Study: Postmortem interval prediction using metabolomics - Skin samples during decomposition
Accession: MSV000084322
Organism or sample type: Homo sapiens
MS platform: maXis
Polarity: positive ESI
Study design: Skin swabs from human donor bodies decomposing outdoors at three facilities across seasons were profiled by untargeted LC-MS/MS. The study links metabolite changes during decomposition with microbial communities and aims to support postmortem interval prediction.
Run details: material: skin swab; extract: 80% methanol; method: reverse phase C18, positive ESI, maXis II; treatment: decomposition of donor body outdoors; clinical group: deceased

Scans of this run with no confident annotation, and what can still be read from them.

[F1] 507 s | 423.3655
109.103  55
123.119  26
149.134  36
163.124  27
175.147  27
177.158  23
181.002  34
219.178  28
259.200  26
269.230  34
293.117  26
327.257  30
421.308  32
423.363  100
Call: Ion formula probably C30H47O+. This scan alone may not settle the call. Some main peaks are unassigned, so the spectrum may be mixed.

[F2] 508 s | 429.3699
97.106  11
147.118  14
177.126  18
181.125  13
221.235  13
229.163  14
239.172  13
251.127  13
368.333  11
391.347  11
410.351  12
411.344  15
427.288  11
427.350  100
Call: Ion formula probably C29H49O2+. This scan alone may not settle the call. Some main peaks are unassigned, so the spectrum may be mixed.

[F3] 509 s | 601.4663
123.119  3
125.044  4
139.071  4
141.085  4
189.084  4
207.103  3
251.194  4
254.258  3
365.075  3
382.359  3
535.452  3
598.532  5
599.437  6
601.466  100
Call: By mass alone: 123.119 C9H15+.

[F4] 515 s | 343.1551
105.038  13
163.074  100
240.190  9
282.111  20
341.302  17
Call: [M+H]+ of C20H22O5; best candidate, uncertain: Di(propylene glycol) dibenzoate, CC(COCC(C)OC(=O)c1ccccc1)OC(=O)c1ccccc1. (p = 0.65).
Candidates for C20H22O5 [M+H]+, with the chance of each: Di(propylene glycol) dibenzoate, CC(COCC(C)OC(=O)c1ccccc1)OC(=O)c1ccccc1 65%; 2-(2-benzoyloxypropoxy)propyl benzoate, CC(COC(=O)c1ccccc1)OCC(C)OC(=O)c1ccccc1 3%; other 32%
Peak assignments: 163.074 = C10H11O2+

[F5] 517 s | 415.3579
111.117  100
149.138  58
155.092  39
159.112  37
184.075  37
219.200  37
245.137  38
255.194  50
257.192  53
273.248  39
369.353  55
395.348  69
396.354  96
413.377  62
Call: Losses from the precursor: CH2O2 to 369.353. By mass alone: 149.138 C5H17N4O+, 111.117 C8H15+.

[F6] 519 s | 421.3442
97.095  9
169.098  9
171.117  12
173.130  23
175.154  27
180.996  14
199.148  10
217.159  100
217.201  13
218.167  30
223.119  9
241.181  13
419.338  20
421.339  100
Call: Unassigned.

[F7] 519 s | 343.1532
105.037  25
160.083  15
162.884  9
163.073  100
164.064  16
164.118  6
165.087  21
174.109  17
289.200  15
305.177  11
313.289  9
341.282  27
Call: Ion formula probably C20H23O5+. Some main peaks are unassigned, so the spectrum may be mixed.

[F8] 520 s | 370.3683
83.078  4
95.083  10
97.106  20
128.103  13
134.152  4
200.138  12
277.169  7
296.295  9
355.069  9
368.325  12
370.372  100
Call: Ion formula probably C23H48NO2+. This scan alone may not settle the call.

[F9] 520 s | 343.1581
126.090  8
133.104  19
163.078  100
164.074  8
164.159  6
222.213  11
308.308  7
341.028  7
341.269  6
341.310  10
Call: Ranked ion formulas (unconfirmed): C18H23N4OS+ (52% of fragment height).

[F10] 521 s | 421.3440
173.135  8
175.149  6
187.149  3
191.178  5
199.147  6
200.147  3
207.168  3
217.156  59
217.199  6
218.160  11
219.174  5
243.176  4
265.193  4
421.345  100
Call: Ion formula C30H45O+; adduct and structure open. This scan alone may not settle the call.

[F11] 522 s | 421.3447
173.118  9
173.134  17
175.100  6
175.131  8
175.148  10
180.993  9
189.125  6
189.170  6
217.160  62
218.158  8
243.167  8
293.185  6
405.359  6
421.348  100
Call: Ion formula C30H45O+; adduct and structure open. This scan alone may not settle the call. (p = 0.94).
Peak assignments: 173.134 = C13H17+; 175.148 = C13H19+; 217.160 = C15H21O+; 421.348 = C30H45O+ precursor

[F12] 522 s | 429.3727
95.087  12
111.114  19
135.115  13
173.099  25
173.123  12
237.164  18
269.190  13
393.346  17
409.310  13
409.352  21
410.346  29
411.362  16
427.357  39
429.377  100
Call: Ion formula probably C29H49O2+.

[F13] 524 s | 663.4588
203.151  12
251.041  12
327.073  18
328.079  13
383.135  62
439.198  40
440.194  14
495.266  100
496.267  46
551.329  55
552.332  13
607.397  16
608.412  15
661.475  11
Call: Ion formula C42H64O4P+; adduct and structure open. This scan alone may not settle the call.

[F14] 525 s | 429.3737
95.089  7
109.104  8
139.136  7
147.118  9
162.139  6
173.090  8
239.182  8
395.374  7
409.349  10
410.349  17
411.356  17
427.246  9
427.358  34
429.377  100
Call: Ion formula probably C29H49O2+. This scan alone may not settle the call.

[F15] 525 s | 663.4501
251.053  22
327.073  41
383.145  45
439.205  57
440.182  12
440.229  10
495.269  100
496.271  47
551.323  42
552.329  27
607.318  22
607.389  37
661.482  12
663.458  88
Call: Ion C42H64O4P+, likely [M+H]+ of C42H63O4P; structure open. Likely class: Organic phosphoric acids and derivatives. (p = 0.80).
Candidates for C42H63O4P [M+H]+, with the chance of each: Tris(2,4-di-tert-butylphenyl)phosphate, CC(C)(C)c1ccc(OP(=O)(Oc2ccc(C(C)(C)C)cc2C(C)(C)C)Oc2ccc(C(C)(C)C)cc2C(C)(C)C)c(C(C)(C)C)c1 40%; other 60%
Peak assignments: 383.145 = C22H24O4P+; 439.205 = C26H32O4P+; 495.269 = C30H40O4P+; 607.389 = C38H56O4P+ loss of C4H8; 663.458 = C42H64O4P+ precursor

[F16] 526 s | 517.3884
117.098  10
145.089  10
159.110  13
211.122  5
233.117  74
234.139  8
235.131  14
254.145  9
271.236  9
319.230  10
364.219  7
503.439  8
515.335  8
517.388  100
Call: Ion C30H54NaO5+, likely [M+Na]+ of C30H54O5; structure open. This scan alone may not settle the call. (p = 0.81).
Peak assignments: 319.230 = C20H31O3+; 517.388 = C30H54NaO5+ precursor

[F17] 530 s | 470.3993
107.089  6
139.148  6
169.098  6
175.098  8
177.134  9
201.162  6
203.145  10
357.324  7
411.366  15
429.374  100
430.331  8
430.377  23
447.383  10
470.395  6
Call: Ion formula probably C31H52NO2+. This ion alone may not settle the call. (p = 0.66).
Peak assignments: 139.148 = C10H19+; 203.145 = C14H19O+; 411.366 = C29H47O+ loss of C2H5NO; 429.374 = C29H49O2+ loss of C2H3N; 470.395 = C31H52NO2+ precursor

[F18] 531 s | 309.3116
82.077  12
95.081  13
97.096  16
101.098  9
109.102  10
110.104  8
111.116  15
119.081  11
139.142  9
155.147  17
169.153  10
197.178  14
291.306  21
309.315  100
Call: Ion formula probably C21H41O+. This scan alone may not settle the call.

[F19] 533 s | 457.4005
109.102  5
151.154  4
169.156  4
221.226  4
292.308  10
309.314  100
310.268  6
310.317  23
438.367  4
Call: Ranked ion formulas (unconfirmed): C31H53O2+ (40% of fragment height).

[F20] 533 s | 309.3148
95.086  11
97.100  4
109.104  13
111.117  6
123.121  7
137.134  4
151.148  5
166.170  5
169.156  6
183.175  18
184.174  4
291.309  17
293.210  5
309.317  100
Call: Ion formula probably C21H41O+.

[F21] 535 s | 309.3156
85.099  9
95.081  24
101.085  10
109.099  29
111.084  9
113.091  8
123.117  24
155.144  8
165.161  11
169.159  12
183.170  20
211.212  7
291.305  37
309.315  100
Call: Ion formula probably C21H41O+.

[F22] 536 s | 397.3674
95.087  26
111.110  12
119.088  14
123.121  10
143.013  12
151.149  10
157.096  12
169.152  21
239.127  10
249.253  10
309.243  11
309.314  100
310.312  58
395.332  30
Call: By mass alone: 151.149 C11H19+, 95.087 C7H11+.

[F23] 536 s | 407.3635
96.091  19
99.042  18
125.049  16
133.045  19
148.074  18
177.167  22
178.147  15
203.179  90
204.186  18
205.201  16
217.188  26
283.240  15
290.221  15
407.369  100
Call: Ion formula probably C30H47+. This scan alone may not settle the call. Some main peaks are unassigned, so the spectrum may be mixed.

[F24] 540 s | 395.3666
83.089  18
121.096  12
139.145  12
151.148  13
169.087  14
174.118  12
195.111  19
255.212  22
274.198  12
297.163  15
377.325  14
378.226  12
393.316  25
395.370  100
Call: Ion formula probably C29H47+. This ion alone may not settle the call. Some main peaks are unassigned, so the spectrum may be mixed.

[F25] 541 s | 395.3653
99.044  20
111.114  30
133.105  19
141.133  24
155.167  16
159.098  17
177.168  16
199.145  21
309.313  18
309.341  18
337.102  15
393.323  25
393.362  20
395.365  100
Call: Ion formula probably C29H47+. This scan alone may not settle the call. Some main peaks are unassigned, so the spectrum may be mixed.

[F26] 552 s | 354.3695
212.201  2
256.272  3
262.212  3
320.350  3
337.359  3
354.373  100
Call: Ion formula probably C23H48NO+. This scan alone may not settle the call.

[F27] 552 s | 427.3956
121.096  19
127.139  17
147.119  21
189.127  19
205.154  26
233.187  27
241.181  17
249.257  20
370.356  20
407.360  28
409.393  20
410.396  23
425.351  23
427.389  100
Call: Ion formula probably C30H51O+. This scan alone may not settle the call. Some main peaks are unassigned, so the spectrum may be mixed.

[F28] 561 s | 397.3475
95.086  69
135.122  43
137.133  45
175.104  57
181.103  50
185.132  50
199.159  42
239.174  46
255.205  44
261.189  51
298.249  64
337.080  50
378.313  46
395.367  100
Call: By mass alone: 137.133 C10H17+.

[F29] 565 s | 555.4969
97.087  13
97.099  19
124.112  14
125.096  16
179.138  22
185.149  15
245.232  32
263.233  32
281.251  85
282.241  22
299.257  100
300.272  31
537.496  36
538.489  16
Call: Ion formula probably C34H67O5+. Some main peaks are unassigned, so the spectrum may be mixed.
